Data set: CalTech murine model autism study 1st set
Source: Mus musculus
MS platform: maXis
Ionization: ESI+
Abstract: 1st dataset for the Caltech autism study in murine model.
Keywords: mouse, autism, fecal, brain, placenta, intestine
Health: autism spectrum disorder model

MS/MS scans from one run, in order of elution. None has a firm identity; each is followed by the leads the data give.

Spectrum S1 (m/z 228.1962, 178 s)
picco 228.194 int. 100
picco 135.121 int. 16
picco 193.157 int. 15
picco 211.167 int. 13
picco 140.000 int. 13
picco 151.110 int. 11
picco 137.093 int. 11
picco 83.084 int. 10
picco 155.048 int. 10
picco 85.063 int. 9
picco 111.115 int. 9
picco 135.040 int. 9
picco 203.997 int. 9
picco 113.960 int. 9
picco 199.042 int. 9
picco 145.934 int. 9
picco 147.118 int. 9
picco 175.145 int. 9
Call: Tentative composition C13H26NO2+.

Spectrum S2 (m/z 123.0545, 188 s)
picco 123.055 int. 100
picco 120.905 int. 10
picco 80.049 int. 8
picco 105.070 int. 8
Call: Tentative composition C6H7N2O+.

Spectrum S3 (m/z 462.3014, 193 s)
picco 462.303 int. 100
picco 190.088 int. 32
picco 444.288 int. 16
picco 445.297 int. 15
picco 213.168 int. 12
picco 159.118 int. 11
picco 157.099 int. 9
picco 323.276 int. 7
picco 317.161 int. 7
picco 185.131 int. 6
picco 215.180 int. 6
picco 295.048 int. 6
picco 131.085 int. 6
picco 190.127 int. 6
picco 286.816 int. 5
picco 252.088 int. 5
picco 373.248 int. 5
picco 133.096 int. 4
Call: Tentative composition C27H44NO3S+. This scan alone may not settle the call.

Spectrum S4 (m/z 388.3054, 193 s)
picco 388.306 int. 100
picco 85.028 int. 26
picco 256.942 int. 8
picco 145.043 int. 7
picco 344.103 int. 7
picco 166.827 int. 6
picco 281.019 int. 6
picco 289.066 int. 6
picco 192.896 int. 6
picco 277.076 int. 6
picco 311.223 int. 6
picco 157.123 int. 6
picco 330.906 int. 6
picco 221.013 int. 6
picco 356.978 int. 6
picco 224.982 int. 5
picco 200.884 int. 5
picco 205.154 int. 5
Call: Tentative composition C21H42NO5+.

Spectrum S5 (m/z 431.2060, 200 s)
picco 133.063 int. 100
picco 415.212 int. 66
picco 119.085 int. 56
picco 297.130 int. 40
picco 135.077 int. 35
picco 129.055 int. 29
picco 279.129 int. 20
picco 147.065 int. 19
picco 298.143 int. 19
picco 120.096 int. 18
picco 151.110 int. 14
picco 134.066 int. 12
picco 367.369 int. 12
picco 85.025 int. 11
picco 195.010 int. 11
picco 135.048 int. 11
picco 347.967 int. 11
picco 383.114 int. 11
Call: Composition C24H31O7+; not identified further. Some main peaks are unassigned, so the spectrum may be mixed.

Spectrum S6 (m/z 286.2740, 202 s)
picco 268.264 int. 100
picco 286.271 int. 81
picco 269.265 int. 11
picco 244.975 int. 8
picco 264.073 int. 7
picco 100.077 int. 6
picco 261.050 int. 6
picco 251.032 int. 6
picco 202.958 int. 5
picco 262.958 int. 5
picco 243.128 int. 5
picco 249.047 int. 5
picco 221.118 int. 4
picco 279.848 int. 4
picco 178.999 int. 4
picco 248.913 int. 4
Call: Composition C17H36NO2+; not identified further. This scan alone may not settle the call.

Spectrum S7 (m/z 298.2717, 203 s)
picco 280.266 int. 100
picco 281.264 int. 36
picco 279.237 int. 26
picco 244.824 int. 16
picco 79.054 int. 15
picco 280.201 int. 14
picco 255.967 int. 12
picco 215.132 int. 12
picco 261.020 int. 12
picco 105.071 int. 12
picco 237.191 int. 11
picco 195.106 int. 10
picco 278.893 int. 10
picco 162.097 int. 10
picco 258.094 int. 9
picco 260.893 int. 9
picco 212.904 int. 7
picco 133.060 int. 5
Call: Composition C18H36NO2+; not identified further. This scan alone may not settle the call. Some main peaks are unassigned, so the spectrum may be mixed.

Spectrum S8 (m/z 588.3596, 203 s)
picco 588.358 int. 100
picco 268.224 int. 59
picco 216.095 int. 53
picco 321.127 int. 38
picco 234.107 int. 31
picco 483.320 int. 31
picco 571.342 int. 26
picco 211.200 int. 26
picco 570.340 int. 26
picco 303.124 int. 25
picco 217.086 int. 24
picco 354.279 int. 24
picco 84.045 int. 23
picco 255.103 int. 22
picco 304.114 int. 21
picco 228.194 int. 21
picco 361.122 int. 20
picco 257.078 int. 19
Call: Tentative composition C27H50N5O9+. This scan alone may not settle the call.

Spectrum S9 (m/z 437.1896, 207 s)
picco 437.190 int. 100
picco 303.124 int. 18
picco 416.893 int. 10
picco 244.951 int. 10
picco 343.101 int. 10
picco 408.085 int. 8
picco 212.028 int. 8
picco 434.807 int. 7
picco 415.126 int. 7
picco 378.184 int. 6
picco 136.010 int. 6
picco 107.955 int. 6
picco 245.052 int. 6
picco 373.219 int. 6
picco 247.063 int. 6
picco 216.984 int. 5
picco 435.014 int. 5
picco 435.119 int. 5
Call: Tentative composition C24H30NaO6+. This ion alone may not settle the call.

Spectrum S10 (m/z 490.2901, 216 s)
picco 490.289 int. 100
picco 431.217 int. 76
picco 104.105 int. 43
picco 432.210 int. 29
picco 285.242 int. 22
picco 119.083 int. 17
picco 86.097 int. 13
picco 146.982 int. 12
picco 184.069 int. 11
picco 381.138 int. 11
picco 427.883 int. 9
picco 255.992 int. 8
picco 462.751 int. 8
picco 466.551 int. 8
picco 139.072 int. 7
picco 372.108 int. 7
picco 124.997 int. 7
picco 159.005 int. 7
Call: Tentatively the lipid LPC 14:0 (C22H46NO7P, [M+Na]+). Confidence 0.56.
Fragment ions: 139.072 = C6H12NaO2+ | 146.982 = C2H5NaO4P+ | 285.242 = C17H33O3+ | 431.217 = C19H37NaO7P+ | 432.210 = C18H36NNaO7P+ | 490.289 = C22H46NNaO7P+ precursor

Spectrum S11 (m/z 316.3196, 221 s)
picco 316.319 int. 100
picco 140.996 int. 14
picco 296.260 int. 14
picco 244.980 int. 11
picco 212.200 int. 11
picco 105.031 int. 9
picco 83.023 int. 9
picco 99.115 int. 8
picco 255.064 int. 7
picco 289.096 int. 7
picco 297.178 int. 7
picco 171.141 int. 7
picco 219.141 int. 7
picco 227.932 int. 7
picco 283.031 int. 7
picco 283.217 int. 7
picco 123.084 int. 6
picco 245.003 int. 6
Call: Tentative composition C19H42NO2+. This scan alone may not settle the call.

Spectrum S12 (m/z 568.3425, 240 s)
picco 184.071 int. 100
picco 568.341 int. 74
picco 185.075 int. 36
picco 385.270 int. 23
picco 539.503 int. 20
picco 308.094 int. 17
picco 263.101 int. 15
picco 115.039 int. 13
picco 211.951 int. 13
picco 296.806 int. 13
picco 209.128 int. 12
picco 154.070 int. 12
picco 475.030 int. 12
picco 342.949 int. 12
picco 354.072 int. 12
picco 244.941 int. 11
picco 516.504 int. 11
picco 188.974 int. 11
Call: Tentative composition C30H51NO7P+. This scan alone may not settle the call.

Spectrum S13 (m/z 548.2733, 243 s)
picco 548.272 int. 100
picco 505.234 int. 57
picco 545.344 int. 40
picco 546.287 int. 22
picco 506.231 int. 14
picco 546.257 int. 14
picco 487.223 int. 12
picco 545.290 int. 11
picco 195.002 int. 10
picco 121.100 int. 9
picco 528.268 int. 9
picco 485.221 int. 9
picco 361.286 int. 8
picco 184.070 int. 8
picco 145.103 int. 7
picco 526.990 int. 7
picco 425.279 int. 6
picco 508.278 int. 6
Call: Tentative composition C27H44NNaO7P+. This ion alone may not settle the call.

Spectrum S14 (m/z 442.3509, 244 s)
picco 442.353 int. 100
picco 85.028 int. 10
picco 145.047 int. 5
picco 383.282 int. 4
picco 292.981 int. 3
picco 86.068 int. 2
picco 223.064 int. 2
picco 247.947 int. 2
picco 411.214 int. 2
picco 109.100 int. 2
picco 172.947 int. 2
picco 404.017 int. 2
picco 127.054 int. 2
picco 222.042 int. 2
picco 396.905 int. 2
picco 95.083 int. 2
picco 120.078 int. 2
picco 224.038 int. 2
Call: Tentative composition C25H48NO5+. This scan alone may not settle the call.

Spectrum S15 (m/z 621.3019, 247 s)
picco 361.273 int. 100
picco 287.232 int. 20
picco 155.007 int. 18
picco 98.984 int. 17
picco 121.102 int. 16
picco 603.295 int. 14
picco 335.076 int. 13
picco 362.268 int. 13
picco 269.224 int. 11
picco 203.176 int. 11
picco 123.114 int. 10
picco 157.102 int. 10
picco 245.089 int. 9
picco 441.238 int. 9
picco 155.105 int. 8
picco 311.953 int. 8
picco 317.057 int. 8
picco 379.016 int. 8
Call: Tentatively the lipid LPI 20:4 (C29H49O12P, [M+H]+). This scan alone may not settle the call. Confidence 0.54.
Fragment ions: 98.984 = H4O4P+ | 269.224 = C20H29+ | 335.076 = C16H15O8+ | 361.273 = C23H37O3+ | 441.238 = C23H38O6P+

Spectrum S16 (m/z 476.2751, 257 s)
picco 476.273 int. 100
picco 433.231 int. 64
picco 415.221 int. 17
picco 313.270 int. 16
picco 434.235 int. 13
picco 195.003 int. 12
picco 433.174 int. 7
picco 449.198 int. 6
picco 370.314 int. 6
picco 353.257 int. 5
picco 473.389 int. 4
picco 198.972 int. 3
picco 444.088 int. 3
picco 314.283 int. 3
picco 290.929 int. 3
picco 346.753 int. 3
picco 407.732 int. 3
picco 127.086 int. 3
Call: Likely the lipid LPE 16:0 (C21H44NO7P, [M+Na]+). Confidence 0.74.
Fragment ions: 195.003 = C3H9NaO6P+ | 415.221 = C19H37NaO6P+ | 433.231 = C19H39NaO7P+ | 476.273 = C21H44NNaO7P+ precursor

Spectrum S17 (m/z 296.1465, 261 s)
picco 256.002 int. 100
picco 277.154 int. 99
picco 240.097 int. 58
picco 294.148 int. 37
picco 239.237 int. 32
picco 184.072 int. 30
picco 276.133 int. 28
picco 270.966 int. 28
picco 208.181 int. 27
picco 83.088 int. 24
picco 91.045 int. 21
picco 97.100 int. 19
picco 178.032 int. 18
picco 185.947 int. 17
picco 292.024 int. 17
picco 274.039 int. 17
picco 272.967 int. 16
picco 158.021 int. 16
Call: Unknown.

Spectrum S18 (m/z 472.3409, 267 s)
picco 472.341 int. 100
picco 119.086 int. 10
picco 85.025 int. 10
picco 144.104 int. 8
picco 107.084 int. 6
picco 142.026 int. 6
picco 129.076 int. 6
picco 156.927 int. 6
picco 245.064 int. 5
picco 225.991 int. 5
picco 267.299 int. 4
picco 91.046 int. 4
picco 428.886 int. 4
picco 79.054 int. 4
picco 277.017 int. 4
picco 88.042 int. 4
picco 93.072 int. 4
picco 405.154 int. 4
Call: Tentative composition C29H46NO4+.

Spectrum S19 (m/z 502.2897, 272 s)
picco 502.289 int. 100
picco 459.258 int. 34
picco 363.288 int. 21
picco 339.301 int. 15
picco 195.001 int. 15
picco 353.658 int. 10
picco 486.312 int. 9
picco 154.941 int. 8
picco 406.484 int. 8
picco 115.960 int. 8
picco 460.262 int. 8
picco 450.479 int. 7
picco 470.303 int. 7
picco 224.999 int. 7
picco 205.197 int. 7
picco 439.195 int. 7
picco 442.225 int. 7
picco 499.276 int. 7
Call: Composition C23H46NNaO7P+; not identified further. This scan alone may not settle the call.

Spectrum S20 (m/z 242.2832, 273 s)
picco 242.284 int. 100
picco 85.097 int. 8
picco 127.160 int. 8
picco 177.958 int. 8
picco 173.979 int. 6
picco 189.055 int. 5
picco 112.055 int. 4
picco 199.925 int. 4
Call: Tentative composition C16H36N+.

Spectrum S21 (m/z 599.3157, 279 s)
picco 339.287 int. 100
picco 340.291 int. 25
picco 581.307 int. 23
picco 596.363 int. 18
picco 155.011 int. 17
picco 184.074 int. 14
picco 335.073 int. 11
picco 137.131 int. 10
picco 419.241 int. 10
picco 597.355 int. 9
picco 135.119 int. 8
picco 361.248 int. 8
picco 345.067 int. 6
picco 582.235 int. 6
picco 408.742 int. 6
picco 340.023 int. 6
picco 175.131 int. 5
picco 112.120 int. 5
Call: Likely the lipid LPI 18:1 (C27H51O12P, [M+H]+). Confidence 0.74.
Fragment ions: 137.131 = C10H17+ | 155.011 = C3H8O5P+ | 175.131 = C9H19O3+ | 335.073 = C9H20O11P+ | 339.287 = C21H39O3+ | 361.248 = C19H38O4P+ | 419.241 = C24H35O6+ | 581.307 = C27H50O11P+

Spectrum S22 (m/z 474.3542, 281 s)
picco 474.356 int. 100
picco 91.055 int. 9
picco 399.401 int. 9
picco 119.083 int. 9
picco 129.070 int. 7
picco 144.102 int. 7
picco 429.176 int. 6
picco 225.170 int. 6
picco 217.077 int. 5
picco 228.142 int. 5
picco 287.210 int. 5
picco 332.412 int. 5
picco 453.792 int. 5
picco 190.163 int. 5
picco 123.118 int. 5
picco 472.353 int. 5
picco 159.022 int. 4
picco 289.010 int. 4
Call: Tentative composition C29H48NO4+. This scan alone may not settle the call.

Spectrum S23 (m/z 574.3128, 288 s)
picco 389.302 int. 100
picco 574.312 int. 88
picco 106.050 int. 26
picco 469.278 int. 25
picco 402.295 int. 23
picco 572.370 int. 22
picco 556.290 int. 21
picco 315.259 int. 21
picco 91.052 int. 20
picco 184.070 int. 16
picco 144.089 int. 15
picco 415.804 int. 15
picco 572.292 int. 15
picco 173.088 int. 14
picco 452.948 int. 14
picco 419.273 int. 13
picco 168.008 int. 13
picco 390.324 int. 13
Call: Tentative composition C28H49NO9P+.

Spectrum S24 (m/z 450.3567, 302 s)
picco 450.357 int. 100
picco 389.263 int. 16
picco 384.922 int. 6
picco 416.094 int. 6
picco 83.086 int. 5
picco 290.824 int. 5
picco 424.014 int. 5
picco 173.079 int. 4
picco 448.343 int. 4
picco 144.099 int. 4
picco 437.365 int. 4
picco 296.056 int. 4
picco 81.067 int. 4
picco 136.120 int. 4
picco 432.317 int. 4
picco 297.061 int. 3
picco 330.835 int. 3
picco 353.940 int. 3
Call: Tentative composition C27H48NO4+.

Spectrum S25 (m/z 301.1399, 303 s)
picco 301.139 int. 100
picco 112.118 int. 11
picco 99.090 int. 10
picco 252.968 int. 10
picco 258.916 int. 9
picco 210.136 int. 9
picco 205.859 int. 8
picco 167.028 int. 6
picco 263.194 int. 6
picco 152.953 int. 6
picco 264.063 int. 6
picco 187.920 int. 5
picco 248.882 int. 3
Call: Tentative composition C16H22NaO4+. This ion alone may not settle the call.
